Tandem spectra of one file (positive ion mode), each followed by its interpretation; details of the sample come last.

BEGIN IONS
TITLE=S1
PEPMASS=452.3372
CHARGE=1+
75.044 234 C3H7O2+
89.060 187
109.101 632 C8H13+
139.112 502 C9H15O+
155.107 316 C9H15O2+
170.118 253 C9H16NO2+
173.117 425 C9H17O3+
213.149 398 C12H21O3+
229.144 999 C12H21O4+
341.269 245 C20H37O4+
END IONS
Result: Tentative composition C26H46NO5+. This ion alone may not settle the call. Estimated probability 0.63. It comes off at 11.6 min.

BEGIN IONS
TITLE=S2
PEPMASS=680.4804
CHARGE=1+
91.058 23
154.123 27
172.134 24
327.078 127 C18H16O4P+
383.141 343 C22H24O4P+
439.203 562 C26H32O4P+
495.266 999 C30H40O4P+
551.329 499 C34H48O4P+
607.391 523 C38H56O4P+ (C4H11N lost)
663.454 317 C42H64O4P+ (NH3 lost)
END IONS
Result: Likely Tris(2,4-di-tert-butylphenyl)phosphate, CC(C)(C)c1ccc(OP(=O)(Oc2ccc(C(C)(C)C)cc2C(C)(C)C)Oc2ccc(C(C)(C)C)cc2C(C)(C)C)c(C(C)(C)C)c1 (C42H63O4P, [M+NH4]+). Class: Organic phosphoric acids and derivatives. Estimated probability 0.83. It comes off at 11.6 min.
Candidates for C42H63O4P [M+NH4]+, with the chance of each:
- Tris(2,4-di-tert-butylphenyl)phosphate, CC(C)(C)c1ccc(OP(=O)(Oc2ccc(C(C)(C)C)cc2C(C)(C)C)Oc2ccc(C(C)(C)C)cc2C(C)(C)C)c(C(C)(C)C)c1 0.83
- other 0.17

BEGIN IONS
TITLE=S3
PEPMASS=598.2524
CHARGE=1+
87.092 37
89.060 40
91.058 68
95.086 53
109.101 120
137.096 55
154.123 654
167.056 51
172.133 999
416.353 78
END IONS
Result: Formula candidates: C25H44NO13S+ (score 0.11, explains 88%). Low-mass fragments fit 172.133 C9H18NO2+, 154.123 C9H16NO+, 137.096 C9H13O+, 109.101 C8H13+, 95.086 C7H11+. It comes off at 11.6 min.

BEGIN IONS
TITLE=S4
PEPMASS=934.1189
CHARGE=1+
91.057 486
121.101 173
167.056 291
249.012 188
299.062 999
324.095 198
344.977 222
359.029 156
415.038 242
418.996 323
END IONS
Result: Likely siloxane background ion. Estimated probability 0.95. It comes off at 11.6 min.

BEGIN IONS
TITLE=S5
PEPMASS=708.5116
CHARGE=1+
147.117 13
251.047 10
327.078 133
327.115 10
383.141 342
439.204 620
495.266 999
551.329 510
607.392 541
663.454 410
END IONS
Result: Likely siloxane background ion. A better scan would help confirm this. Estimated probability 0.93. It comes off at 11.6 min.

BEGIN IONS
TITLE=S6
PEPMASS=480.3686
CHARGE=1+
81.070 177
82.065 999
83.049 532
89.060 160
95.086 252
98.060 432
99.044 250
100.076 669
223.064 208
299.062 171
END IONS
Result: Low-mass fragments fit 100.076 C5H10NO+, 99.044 C5H7O2+, 98.060 C5H8NO+, 95.086 C7H11+, 89.060 C4H9O2+, 83.049 C5H7O+, 82.065 C5H8N+, 81.070 C6H9+. It comes off at 11.6 min.

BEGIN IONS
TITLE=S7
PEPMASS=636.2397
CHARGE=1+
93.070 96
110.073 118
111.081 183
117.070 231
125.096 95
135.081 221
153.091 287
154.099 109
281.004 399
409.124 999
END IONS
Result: Formula candidates: C29H38N3O13+ (score 0.30, explains 97%). Low-mass fragments fit 153.091 C9H13O2+, 135.081 C9H11O+, 125.096 C8H13O+, 117.070 C9H9+, 111.081 C7H11O+, 93.070 C7H9+. It comes off at 11.6 min.

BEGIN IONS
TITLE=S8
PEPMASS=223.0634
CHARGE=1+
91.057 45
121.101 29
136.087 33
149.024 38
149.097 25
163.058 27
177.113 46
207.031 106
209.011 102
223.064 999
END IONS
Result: Low-mass fragments fit 136.087 C7H10N3+. It comes off at 11.6 min.

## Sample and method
Source given for the study: environmental samples
Acquired on: Q Exactive
Study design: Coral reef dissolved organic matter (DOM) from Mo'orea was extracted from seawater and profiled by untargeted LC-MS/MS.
Material: seawater DOM (PPL extract)
Setting: coral reef, Mo'orea
Method: Q Exactive LC-MS/MS, PPL extract
Title: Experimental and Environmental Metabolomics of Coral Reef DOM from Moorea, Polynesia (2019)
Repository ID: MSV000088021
